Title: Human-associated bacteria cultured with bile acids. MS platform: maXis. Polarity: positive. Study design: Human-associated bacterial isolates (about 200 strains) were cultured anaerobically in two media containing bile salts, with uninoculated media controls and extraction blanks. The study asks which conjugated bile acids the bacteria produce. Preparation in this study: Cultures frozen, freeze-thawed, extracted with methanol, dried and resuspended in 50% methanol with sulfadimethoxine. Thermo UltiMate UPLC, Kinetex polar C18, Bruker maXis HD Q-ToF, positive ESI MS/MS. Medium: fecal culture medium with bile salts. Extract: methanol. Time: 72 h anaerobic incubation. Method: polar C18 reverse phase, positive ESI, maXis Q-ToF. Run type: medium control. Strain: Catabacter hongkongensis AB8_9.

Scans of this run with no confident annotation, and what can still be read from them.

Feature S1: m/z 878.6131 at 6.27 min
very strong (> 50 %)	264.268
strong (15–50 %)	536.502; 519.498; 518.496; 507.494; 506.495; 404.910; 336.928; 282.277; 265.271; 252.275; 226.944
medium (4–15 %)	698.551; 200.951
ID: Tentative composition C46H89NO12P+.

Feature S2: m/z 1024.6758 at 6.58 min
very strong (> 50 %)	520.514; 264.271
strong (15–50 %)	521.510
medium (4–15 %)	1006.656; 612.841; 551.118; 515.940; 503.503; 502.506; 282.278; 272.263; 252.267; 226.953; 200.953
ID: Tentative composition C52H98NO18+.

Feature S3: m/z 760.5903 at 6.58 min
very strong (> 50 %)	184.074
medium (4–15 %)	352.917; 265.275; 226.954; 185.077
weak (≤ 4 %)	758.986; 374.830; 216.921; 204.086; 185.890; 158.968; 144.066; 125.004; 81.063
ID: Tentative composition C42H83NO8P+. This scan alone may not settle the call.
Peak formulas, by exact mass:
184.074 C5H15NO4P+

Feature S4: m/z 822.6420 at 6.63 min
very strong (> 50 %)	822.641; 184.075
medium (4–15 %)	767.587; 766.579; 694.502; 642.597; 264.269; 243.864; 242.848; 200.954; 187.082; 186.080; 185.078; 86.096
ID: A weak lead: PC O-40:5, C48H88NO7P, [M+H]+. This scan alone may not settle the call.
Peak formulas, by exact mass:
86.096 C5H12N+
184.075 C12H10NO+
264.269 C18H34N+
822.641 precursor

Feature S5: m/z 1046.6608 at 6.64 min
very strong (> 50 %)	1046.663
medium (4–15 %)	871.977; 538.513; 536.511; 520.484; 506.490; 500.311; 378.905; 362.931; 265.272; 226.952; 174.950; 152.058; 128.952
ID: Tentative composition C52H97NNaO18+. Another ion of the same compound would help confirm this.
